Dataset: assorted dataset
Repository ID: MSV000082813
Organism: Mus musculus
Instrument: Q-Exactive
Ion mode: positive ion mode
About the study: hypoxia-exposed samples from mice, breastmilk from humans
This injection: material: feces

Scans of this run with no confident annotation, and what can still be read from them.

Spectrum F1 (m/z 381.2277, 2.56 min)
pico m/z 70.066, int. 4
pico m/z 72.081, int. 5
pico m/z 81.070, int. 5 C6H9+
pico m/z 86.097, int. 8
pico m/z 91.054, int. 6 C7H7+
pico m/z 105.070, int. 15 C8H9+
pico m/z 107.086, int. 3
pico m/z 119.086, int. 7 C9H11+
pico m/z 120.081, int. 6
pico m/z 124.076, int. 5
pico m/z 147.117, int. 37 C11H15+
pico m/z 148.121, int. 4
pico m/z 164.071, int. 11
pico m/z 182.082, int. 17
pico m/z 193.123, int. 100 C12H17O2+ (loss of C9H16O4)
pico m/z 194.127, int. 13
pico m/z 221.128, int. 3
pico m/z 311.165, int. 4
pico m/z 311.201, int. 3
pico m/z 327.196, int. 3
pico m/z 363.217, int. 30 C21H31O5+ (loss of H2O)
pico m/z 364.220, int. 8
Which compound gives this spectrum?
Ion formula probably C21H33O6+. This ion alone may not settle the call.

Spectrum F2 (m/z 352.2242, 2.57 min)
pico m/z 70.066, int. 28 C4H8N+
pico m/z 72.081, int. 13 C4H10N+
pico m/z 86.097, int. 65 C5H12N+
pico m/z 110.072, int. 11 C5H8N3+
pico m/z 116.071, int. 11 C5H10NO2+
pico m/z 120.081, int. 36 C8H10N+
pico m/z 124.076, int. 31 C7H10NO+
pico m/z 126.023, int. 10
pico m/z 126.092, int. 11 C7H12NO+
pico m/z 136.076, int. 30 C8H10NO+
pico m/z 138.092, int. 34 C8H12NO+
pico m/z 152.071, int. 15 C8H10NO2+
pico m/z 157.134, int. 8 C8H17N2O+ (loss of C10H13NO3)
pico m/z 164.071, int. 100 C9H10NO2+ (loss of C9H20N2O2)
pico m/z 165.074, int. 11
pico m/z 166.087, int. 21 C9H12NO2+ (loss of C9H18N2O2)
pico m/z 182.082, int. 45 C9H12NO3+ (loss of C9H18N2O)
pico m/z 184.098, int. 17 C9H14NO3+ (loss of C9H16N2O)
pico m/z 188.071, int. 10 C11H10NO2+ (loss of C7H20N2O2)
pico m/z 196.098, int. 12 C10H14NO3+ (loss of C8H16N2O)
pico m/z 289.155, int. 14 C16H21N2O3+ (loss of C2H9NO)
pico m/z 307.166, int. 15 C16H23N2O4+ (loss of C2H7N)
Identity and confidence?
Ion formula probably C18H30N3O4+.

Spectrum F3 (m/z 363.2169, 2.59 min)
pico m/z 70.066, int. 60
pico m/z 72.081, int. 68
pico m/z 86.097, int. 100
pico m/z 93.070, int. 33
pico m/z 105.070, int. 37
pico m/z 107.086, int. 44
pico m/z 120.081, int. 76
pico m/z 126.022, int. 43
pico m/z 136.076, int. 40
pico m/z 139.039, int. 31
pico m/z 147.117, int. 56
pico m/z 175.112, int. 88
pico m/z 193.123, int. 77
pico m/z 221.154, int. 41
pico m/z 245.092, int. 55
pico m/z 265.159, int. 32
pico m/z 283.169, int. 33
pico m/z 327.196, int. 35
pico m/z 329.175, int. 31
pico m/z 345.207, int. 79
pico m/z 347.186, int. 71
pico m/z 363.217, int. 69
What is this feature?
Precursor loses H2O to 345.207, 2 H2O to 327.196. Low-mass fragments fit 147.117 C11H15+, 139.039 C7H7O3+, 136.076 C8H10NO+, 120.081 C8H10N+, 107.086 C8H11+, 105.070 C8H9+, 93.070 C7H9+, 86.097 C5H12N+, 72.081 C4H10N+, 70.066 C4H8N+. Often a marker: 136.076 (tyrosine immonium), 120.081 (phenylalanine immonium), 86.097 (leucine or isoleucine immonium); isomers are possible. No formula scored well. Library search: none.

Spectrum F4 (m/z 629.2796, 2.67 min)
pico m/z 70.066, int. 47 C4H8N+
pico m/z 72.081, int. 37 C4H10N+
pico m/z 84.081, int. 11 C5H10N+
pico m/z 86.097, int. 79 C5H12N+
pico m/z 110.072, int. 21
pico m/z 120.081, int. 19 C8H10N+
pico m/z 126.022, int. 86 C2H8NO3S+
pico m/z 136.076, int. 26 C8H10NO+
pico m/z 180.102, int. 13 C10H14NO2+
pico m/z 208.065, int. 24 C7H14NO4S+
pico m/z 227.144, int. 14 C16H19O+
pico m/z 253.159, int. 17
pico m/z 317.227, int. 27
pico m/z 335.237, int. 100
pico m/z 336.240, int. 25
pico m/z 353.248, int. 20
pico m/z 460.252, int. 77
pico m/z 461.256, int. 20
pico m/z 478.263, int. 65
pico m/z 479.266, int. 21
pico m/z 496.274, int. 28
pico m/z 514.285, int. 22
Which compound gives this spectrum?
Ion formula probably C26H49N2O11S2+.

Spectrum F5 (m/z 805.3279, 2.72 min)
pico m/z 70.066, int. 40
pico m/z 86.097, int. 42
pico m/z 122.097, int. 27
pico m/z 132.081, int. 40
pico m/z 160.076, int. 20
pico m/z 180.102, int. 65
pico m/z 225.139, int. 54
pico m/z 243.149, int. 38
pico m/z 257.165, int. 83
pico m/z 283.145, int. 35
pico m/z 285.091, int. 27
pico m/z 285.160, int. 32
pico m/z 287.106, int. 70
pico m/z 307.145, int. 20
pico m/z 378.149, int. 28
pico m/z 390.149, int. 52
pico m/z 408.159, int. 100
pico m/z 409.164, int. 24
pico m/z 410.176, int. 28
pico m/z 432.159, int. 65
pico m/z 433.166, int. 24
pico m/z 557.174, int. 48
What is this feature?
Low-mass fragments fit 132.081 C9H10N+, 122.097 C8H12N+, 86.097 C5H12N+, 70.066 C4H8N+. Often a marker: 86.097 (leucine or isoleucine immonium), 70.066 (proline immonium); isomers are possible. No formula scored well. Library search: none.

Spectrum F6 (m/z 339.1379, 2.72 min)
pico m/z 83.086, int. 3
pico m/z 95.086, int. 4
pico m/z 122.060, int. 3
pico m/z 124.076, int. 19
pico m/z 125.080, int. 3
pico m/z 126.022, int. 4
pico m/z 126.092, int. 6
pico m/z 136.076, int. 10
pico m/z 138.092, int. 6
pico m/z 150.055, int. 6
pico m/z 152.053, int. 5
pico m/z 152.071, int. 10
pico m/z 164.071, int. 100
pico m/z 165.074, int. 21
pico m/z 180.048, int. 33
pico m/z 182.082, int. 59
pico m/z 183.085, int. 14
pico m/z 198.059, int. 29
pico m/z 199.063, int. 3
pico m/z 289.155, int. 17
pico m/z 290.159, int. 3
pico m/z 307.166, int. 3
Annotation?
Formula candidates: C16H23N2O4S+ (90% of fragment height). Top candidate: [M+H]+ of C16H22N2O4S. Assuming C16H23N2O4S+: fragment formulas: 289.155 C16H21N2O3+, 198.059 C9H12NO2S+, 182.082 C9H12NO3+, 180.048 C9H10NOS+, 164.071 C9H10NO2+, 152.071 C8H10NO2+, 152.053 C8H10NS+, 150.055 C8H8NO2+, 138.092 C8H12NO+, 136.076 C8H10NO+, 126.092 C7H12NO+, 124.076 C7H10NO+. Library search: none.

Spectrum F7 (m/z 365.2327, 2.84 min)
pico m/z 81.070, int. 30 C6H9+
pico m/z 93.070, int. 21 C7H9+
pico m/z 95.086, int. 26 C7H11+
pico m/z 105.070, int. 21 C8H9+
pico m/z 107.086, int. 34 C8H11+
pico m/z 119.086, int. 21 C9H11+
pico m/z 121.102, int. 22 C9H13+
pico m/z 126.022, int. 37
pico m/z 133.102, int. 22 C10H13+
pico m/z 145.102, int. 29 C11H13+
pico m/z 147.117, int. 23 C11H15+
pico m/z 157.101, int. 20 C12H13+
pico m/z 159.117, int. 44 C12H15+
pico m/z 265.195, int. 24 C20H25+ (loss of CH8O5)
pico m/z 267.175, int. 22 C19H23O+ (loss of C2H10O4)
pico m/z 283.206, int. 22 C20H27O+ (loss of CH6O4)
pico m/z 285.185, int. 35 C19H25O2+ (loss of C2H8O3)
pico m/z 311.201, int. 69 C21H27O2+ (loss of 3 H2O)
pico m/z 329.211, int. 100 C21H29O3+ (loss of 2 H2O)
pico m/z 330.215, int. 26
pico m/z 331.191, int. 33 C20H27O4+ (loss of CH6O)
pico m/z 347.222, int. 39 C21H31O4+ (loss of H2O)
What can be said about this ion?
Likely formula C21H32O5 ([M+H]+, ion C21H33O5+).
Candidates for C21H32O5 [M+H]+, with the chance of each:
18-Hydroxy-11-dehydrotetrahydrocorticosterone, CC12CCC(O)CC1CCC1C2C(=O)CC2(CO)C(C(=O)CO)CCC12 (28%)
Tetrahydroaldosterone, CC12CCC(O)CC1CCC1C2C2CC3(C(O)O2)C(C(=O)CO)CCC13 (11%)
Tetrahydrocortisone, CC12CCC(O)CC1CCC1C2C(=O)CC2(C)C1CCC2(O)C(=O)CO (9%)
CC1(O)OC(=O)C23CCC4C(CCC5CC(O)CCC54C)C2(O)CCC13 (3%)
not listed (49%)

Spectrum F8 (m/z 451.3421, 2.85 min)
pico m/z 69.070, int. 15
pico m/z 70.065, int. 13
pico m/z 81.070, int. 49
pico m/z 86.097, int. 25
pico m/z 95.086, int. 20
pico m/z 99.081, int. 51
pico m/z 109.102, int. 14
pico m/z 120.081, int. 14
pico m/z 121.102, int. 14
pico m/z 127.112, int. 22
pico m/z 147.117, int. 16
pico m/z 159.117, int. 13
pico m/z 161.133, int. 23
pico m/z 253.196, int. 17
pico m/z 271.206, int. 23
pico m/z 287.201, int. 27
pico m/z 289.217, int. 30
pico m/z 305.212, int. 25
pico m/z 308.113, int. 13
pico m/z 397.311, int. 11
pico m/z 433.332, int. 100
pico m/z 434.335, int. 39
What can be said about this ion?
Precursor loses H2O to 433.332, 3 H2O to 397.311. Low-mass fragments fit 161.133 C12H17+, 159.117 C12H15+, 147.117 C11H15+, 127.112 C8H15O+, 121.102 C9H13+, 120.081 C8H10N+, 109.102 C8H13+, 99.081 C6H11O+, 95.086 C7H11+, 86.097 C5H12N+, 81.070 C6H9+, 70.065 C4H8N+, 69.070 C5H9+. Often a marker: 86.097 (leucine or isoleucine immonium); isomers are possible. No formula scored well. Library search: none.
